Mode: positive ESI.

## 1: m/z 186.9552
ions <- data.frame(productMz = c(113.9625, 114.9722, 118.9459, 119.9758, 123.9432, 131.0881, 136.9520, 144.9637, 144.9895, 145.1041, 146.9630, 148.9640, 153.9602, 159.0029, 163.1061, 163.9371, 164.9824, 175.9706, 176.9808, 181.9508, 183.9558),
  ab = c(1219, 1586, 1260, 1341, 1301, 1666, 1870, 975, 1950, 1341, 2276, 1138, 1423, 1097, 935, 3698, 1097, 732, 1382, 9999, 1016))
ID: Reads as inorganic or metal-containing ion. A better scan would help confirm this. Observed at 143 s.

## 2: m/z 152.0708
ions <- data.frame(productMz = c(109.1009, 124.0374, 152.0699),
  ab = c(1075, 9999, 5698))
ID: Ion formula C8H10NO2+; adduct and structure open. Some main peaks are unassigned, so the spectrum may be mixed. Observed at 182 s.

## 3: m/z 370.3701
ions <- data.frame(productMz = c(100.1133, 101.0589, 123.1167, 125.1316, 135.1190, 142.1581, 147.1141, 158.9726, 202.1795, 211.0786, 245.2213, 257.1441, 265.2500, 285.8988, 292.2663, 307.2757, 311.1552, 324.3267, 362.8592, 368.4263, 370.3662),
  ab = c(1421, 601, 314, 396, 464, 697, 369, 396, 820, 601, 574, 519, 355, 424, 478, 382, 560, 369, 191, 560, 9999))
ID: Neutral losses: C2H6O to 324.3267. No confident formula. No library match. Observed at 362 s.

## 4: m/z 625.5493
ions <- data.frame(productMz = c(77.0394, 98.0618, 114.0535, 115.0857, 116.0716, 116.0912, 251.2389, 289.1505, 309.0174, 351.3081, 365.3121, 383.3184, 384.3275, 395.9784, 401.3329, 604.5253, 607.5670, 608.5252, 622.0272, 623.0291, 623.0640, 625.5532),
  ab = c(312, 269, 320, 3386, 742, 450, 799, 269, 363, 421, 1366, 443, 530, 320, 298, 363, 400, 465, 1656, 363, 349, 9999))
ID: Ion formula C37H73N2O5+; adduct and structure open. A better scan would help confirm this. Observed at 380 s.

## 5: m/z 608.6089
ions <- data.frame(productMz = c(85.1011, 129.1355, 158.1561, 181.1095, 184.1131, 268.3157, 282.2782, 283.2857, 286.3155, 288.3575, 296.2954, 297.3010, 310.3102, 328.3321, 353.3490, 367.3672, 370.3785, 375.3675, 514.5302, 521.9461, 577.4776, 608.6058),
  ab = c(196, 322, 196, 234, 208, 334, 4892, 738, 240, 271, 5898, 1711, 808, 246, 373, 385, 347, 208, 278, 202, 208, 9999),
  ion = c(NA, NA, NA, NA, NA, NA, "C18H36NO+", NA, NA, NA, "C19H38NO+", NA, "C20H40NO+", "C19H42N3O+", NA, "C23H47N2O+", "C22H48N3O+", NA, "C31H68N3O2+ (C7H10 lost)", NA, NA, "C38H78N3O2+ (precursor)"))
ID: Best ion formula, uncertain: C38H78N3O2+. Observed at 400 s.

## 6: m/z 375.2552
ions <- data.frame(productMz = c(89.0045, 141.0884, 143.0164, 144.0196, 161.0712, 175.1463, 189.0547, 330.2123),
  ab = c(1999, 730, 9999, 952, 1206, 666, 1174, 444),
  ion = c("C3H5OS+", NA, "C6H7O2S+", NA, NA, NA, NA, NA))
ID: Tentatively ethyl 3-(3-dodecoxy-3-oxopropyl)sulfanylpropanoate, CCCCCCCCCCCCOC(=O)CCSCCC(=O)OCC or a related isomer (C20H38O4S, [M+H]+). Observed at 404 s.
Possible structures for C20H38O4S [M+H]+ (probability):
ethyl 3-(3-dodecoxy-3-oxopropyl)sulfanylpropanoate, CCCCCCCCCCCCOC(=O)CCSCCC(=O)OCC: 66%
none of these: 34%

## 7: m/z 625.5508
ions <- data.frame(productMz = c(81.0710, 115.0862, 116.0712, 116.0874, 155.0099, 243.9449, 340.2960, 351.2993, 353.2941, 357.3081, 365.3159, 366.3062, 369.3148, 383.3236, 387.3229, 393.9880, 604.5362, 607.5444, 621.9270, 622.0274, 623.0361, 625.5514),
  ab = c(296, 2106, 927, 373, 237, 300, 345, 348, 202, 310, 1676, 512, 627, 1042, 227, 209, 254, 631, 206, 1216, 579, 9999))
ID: Likely formula C37H72N2O5 ([M+H]+, ion C37H73N2O5+). Observed at 411 s.

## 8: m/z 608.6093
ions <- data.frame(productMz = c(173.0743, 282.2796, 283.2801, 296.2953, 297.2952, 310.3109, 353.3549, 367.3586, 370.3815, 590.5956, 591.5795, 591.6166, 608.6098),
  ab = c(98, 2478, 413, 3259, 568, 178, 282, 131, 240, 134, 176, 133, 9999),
  ion = c(NA, "C18H36NO+", NA, "C19H38NO+", NA, "C20H40NO+", NA, "C24H47O2+", NA, "C38H76N3O+ (H2O lost)", "C38H75N2O2+ (NH3 lost)", NA, "C38H78N3O2+ (precursor)"))
ID: Best ion formula, uncertain: C38H78N3O2+. Observed at 430 s.

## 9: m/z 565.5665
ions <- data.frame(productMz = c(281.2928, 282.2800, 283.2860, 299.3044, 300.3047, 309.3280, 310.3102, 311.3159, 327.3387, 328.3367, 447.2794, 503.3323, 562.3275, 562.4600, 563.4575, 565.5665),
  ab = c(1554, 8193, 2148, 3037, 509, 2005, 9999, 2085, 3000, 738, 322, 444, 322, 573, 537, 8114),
  ion = c("C18H37N2+", "C18H36NO+", NA, "C18H39N2O+", NA, "C20H41N2+", "C20H40NO+", NA, NA, NA, NA, NA, NA, NA, NA, "C36H73N2O2+ (precursor)"))
ID: [M+H]+ of C36H72N2O2; probably N-[2-(hexadecanoylamino)ethyl]octadecanamide, CCCCCCCCCCCCCCCCCC(=O)NCCNC(=O)CCCCCCCCCCCCCCC or a near isomer. Observed at 447 s.
Possible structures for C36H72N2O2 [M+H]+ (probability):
N-[2-(hexadecanoylamino)ethyl]octadecanamide, CCCCCCCCCCCCCCCCCC(=O)NCCNC(=O)CCCCCCCCCCCCCCC: 72%
none of these: 28%

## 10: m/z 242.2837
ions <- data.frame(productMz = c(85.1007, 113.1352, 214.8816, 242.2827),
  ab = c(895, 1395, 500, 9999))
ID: Ion formula C16H36N+; adduct and structure open. Observed at 457 s.

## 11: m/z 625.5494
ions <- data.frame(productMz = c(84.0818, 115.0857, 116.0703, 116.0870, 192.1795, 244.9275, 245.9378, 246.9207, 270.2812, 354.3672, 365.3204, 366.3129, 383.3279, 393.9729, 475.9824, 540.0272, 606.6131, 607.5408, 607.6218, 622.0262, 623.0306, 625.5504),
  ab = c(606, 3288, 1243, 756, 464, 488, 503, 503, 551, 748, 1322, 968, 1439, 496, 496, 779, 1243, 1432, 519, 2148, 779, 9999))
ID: [M+H]+ of C37H72N2O5; probably NAOrn 15:0/17:0, CCCCCCCCCCCCCCC(=O)OC(CCCCCCCC)CCCCCCCC(=O)NC(CCCN)C(=O)O or a near isomer. Observed at 475 s.

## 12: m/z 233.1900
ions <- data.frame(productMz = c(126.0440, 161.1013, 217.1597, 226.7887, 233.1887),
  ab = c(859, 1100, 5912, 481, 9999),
  ion = c(NA, NA, "C15H21O+ (CH4 lost)", NA, "C16H25O+ (precursor)"))
ID: Likely formula C16H24O ([M+H]+, ion C16H25O+). Observed at 506 s.
Possible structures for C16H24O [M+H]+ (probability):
CC=C1C=C(C(C)(C)C)C(=O)C(C(C)(C)C)=C1: 7%
CC1c2cc(cc(C(C)(C)C)c2O)CC1(C)C: 3%
none of these: 90%

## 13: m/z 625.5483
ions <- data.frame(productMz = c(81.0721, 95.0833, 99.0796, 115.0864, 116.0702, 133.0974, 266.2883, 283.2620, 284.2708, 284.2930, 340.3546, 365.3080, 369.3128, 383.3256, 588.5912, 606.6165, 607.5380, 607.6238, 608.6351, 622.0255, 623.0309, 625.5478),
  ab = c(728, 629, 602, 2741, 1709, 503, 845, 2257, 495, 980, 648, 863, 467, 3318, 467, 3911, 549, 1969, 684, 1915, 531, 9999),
  ion = c(NA, NA, "C6H11O+", "C5H11N2O+", "C5H10NO2+", "C5H13N2O2+", NA, "C18H35O2+", NA, "C18H38NO+", NA, NA, "C21H41N2O3+", "C22H43N2O3+", NA, NA, "C37H71N2O4+ (H2O lost)", NA, NA, NA, NA, "C37H73N2O5+ (precursor)"))
ID: Best ion formula, uncertain: C37H73N2O5+. A better scan would help confirm this. Observed at 513 s.

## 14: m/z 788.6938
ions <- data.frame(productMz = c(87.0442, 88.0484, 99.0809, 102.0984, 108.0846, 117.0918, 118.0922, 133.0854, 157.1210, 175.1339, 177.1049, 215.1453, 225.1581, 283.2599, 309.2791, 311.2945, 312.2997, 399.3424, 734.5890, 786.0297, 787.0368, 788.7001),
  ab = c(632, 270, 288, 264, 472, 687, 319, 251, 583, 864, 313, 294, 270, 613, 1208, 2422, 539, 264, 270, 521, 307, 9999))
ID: No confident formula. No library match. Observed at 534 s.

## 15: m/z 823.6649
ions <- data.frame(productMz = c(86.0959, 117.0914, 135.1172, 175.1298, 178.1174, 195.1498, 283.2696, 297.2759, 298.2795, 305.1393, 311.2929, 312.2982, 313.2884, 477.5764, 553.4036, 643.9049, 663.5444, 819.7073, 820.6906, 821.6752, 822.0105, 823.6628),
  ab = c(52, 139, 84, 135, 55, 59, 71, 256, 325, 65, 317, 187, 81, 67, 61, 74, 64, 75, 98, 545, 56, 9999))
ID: No confident formula. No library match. Observed at 545 s.

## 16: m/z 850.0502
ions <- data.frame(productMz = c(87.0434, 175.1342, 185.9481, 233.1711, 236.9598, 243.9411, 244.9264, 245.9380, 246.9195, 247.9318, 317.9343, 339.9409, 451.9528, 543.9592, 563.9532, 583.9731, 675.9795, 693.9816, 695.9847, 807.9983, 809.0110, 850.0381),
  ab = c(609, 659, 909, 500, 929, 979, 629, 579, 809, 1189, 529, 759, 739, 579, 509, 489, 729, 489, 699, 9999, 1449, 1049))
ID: Neutral losses: C3H6 to 807.9983. No confident formula. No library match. Observed at 717 s.

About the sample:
Acquired on: maXis
Run type: blank
Project: AMG 500 09202016
Repository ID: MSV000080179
